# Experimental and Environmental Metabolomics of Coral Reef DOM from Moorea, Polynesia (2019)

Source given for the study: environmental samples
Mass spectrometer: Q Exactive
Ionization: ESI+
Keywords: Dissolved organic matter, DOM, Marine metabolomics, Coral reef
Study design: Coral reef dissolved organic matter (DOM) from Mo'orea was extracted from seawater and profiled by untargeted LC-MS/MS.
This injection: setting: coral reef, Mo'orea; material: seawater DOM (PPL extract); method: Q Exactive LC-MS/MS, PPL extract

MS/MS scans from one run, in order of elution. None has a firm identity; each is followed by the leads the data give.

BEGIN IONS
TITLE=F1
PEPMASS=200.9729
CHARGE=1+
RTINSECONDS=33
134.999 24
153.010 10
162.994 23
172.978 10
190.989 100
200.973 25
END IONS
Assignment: Probably not a sample metabolite as such: calcium adduct ion, CaC8H3NO3+.

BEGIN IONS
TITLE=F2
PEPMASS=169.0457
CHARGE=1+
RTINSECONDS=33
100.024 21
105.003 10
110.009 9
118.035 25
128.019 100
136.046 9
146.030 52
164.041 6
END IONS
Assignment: Probably not a sample metabolite as such: magnesium adduct ion, MgC5H9N2O3+.

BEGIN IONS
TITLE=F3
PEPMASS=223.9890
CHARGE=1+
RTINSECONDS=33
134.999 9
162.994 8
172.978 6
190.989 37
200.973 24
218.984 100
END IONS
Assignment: Reads as metal adduct ion.

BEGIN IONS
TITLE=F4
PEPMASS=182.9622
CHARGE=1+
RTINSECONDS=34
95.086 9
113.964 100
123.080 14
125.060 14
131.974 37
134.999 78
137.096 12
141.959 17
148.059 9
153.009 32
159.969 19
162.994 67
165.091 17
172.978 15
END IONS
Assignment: Reads as inorganic or metal-containing ion. This scan alone may not settle the call.

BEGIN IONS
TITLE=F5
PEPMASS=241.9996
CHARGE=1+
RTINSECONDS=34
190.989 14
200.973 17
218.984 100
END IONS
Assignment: Reads as inorganic or metal-containing ion.

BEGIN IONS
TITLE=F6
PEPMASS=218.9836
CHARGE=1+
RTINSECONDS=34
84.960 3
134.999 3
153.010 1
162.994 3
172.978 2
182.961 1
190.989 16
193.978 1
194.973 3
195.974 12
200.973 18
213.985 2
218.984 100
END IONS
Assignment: Reads as inorganic or metal-containing ion.

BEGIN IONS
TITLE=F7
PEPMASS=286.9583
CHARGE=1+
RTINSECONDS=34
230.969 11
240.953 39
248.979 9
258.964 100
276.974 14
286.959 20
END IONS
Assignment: Reads as inorganic or metal-containing ion.

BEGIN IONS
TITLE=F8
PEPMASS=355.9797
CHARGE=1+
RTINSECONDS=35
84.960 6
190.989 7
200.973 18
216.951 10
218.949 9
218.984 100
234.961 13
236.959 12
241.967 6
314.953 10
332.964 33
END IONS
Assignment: Reads as inorganic or metal-containing ion.

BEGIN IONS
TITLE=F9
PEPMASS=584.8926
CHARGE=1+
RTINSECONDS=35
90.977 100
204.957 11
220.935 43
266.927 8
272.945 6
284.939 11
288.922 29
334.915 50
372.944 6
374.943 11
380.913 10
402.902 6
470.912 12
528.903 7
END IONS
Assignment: Reads as inorganic or metal-containing ion.

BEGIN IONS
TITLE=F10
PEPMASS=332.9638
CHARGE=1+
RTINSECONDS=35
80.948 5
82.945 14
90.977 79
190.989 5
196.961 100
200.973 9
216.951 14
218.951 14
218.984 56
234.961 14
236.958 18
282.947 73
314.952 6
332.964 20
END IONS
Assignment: Reads as inorganic or metal-containing ion.

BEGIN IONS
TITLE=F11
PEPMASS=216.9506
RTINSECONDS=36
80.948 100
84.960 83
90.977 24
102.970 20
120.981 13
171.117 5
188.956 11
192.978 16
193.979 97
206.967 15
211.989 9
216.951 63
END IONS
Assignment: Reads as inorganic or metal-containing ion.

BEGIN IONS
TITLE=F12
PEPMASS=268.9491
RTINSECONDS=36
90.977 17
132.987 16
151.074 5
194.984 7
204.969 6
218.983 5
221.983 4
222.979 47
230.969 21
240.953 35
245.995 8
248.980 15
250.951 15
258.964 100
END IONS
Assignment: Reads as inorganic or metal-containing ion.

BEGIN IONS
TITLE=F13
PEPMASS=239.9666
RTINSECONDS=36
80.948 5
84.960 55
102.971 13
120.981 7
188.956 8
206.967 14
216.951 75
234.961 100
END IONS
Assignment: Reads as inorganic or metal-containing ion.

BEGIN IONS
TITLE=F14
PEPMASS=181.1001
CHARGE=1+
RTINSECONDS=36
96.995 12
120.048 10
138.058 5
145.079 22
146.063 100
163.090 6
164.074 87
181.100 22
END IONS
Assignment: Likely formula C6H16N2O2S ([M+H]+, ion C6H17N2O2S+).
Annotated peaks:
- 120.048 = C4H10NOS+
- 138.058 = C4H12NO2S+
- 145.079 = C6H13N2S+
- 146.063 = C6H12NOS+
- 163.090 = C6H15N2OS+
- 164.074 = C6H14NO2S+
- 181.100 = precursor

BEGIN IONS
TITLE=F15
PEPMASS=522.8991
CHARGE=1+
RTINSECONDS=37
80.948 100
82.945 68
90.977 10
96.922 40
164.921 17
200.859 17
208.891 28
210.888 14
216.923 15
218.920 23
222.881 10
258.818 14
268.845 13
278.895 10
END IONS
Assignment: Reads as inorganic or metal-containing ion.

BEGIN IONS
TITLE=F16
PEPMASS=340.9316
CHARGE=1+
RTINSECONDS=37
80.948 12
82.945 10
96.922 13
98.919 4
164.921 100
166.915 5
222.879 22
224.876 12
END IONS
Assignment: Reads as inorganic or metal-containing ion.

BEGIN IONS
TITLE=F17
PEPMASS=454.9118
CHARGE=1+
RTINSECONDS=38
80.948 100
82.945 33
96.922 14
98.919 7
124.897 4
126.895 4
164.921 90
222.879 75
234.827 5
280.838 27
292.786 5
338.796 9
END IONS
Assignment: Reads as inorganic or metal-containing ion.

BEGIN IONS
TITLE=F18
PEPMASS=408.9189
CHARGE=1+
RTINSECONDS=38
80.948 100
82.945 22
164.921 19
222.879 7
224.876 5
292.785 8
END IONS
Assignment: Reads as inorganic or metal-containing ion.

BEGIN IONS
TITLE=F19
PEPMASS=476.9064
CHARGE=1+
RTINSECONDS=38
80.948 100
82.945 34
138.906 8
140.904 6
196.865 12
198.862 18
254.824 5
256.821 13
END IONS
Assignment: Reads as inorganic or metal-containing ion.

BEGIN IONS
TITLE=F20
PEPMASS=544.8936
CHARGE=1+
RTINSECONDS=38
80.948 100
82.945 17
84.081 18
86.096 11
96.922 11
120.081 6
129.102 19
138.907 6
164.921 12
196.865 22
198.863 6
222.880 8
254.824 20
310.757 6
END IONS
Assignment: Reads as inorganic or metal-containing ion.

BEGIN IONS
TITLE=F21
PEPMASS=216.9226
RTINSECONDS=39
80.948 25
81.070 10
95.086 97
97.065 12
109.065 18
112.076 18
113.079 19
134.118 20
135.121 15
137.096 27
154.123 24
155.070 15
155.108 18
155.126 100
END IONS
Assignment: Reads as inorganic or metal-containing ion. This scan alone may not settle the call.

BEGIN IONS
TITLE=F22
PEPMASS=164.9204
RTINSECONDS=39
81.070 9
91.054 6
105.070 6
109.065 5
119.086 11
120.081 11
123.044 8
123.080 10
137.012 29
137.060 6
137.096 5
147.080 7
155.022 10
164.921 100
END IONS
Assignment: Not annotated.

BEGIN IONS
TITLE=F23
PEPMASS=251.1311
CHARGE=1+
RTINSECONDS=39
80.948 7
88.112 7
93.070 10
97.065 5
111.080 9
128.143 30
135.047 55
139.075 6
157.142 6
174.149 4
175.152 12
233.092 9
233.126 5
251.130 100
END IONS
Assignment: Fragments with one fitting formula: 174.149 C9H20NO2+, 93.070 C7H9+.

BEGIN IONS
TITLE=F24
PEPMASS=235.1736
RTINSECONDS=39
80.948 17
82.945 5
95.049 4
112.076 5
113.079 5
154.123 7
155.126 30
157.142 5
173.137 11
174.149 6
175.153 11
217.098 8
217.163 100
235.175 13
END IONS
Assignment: Ion formula C11H24NO4+; adduct and structure open. What was isolated is the M+1 isotope of that ion.

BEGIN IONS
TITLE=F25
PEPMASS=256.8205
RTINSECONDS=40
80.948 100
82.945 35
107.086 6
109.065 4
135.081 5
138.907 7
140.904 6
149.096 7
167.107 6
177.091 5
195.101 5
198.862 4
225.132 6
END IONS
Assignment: Reads as inorganic or metal-containing ion.

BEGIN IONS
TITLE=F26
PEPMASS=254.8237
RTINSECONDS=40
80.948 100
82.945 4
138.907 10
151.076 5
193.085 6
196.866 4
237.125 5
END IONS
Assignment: Probably not a sample metabolite as such: salt cluster ion, Cl4Na5+.

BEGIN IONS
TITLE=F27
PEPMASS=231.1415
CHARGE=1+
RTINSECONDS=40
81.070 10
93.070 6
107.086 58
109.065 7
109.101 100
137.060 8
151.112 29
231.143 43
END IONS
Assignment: Ion formula C12H23O2S+; adduct and structure open. This scan alone may not settle the call.
Annotated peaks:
- 81.070 = C6H9+
- 93.070 = C7H9+
- 107.086 = C8H11+
- 109.065 = C7H9O+
- 109.101 = C8H13+
- 151.112 = C10H15O+
- 231.143 = precursor

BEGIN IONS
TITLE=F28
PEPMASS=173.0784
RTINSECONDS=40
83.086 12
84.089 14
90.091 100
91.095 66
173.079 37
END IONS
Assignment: Ion formula C6H14NaO4+; adduct and structure open. This ion alone may not settle the call.

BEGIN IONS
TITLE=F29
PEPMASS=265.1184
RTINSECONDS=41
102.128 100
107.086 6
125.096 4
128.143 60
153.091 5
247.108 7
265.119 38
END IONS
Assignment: Tentative composition C13H17N2O4+.
